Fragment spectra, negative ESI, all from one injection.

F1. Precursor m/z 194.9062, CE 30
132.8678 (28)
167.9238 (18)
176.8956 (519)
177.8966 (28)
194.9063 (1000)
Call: Reads as inorganic or metal-containing ion. Retention 355 s.

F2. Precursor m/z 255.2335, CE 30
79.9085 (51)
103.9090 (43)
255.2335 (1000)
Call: Best ion formula, uncertain: C16H31O2-. A better scan would help confirm this. The spectrum may be mixed. Retention 356 s.

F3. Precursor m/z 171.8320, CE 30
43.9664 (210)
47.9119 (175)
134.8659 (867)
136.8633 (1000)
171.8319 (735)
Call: Reads as inorganic or metal-containing ion. A better scan would help confirm this. Retention 356 s.

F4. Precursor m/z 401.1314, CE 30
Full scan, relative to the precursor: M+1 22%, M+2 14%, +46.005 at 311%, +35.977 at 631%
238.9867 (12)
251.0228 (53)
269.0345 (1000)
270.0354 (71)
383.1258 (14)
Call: Formula candidates: C17H26N2O5PS- (score 0.76, explains 93%). If right, neutral C17H27N2O5PS, [M-H]-. Assuming C17H26N2O5PS-: fragments: 269.0345 C10H10N2O5P-, 251.0228 C10H8N2O4P-. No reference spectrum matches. Retention 356 s.

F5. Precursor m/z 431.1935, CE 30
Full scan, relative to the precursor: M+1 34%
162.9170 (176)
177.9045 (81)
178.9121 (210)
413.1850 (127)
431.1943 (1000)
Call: Best ion formula, uncertain: C20H31O10-. A better scan would help confirm this. Retention 356 s.

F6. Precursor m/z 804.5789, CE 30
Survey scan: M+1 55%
168.0438 (58) <C4H11NO4P->
224.0689 (31)
255.2335 (395) <C16H31O2->
256.2372 (26)
279.2339 (32)
281.2492 (1000) <C18H33O2->
282.2526 (66)
480.3130 (60) <C23H47NO7P->
484.8773 (15)
744.5712 (33)
Call: Likely the lipid PC 34:1 (C42H82NO8P, [M+HCOO]-). Retention 357 s.

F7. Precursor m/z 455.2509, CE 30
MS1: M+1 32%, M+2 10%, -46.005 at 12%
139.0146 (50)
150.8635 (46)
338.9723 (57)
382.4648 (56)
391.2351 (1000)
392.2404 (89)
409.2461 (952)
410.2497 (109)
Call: Losses from the precursor: CH2O2 to 409.2461, CH2O2 + H2O to 391.2351. Formula candidates: C21H35N4O7- (score 0.10, explains 71%). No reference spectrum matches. Retention 357 s.

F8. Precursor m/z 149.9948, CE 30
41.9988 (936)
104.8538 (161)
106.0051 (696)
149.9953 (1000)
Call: Best ion formula, uncertain: C5N3O3-. Retention 357 s.

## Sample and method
Source: Staphylococcus xylosus
MS platform: Thermo Orbitrap Exploris 120
Method: negative ion mode
Material: sterilized milk culture
Treatment: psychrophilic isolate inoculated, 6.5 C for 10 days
Group: psychrophile
Strain: isolate E63
Sample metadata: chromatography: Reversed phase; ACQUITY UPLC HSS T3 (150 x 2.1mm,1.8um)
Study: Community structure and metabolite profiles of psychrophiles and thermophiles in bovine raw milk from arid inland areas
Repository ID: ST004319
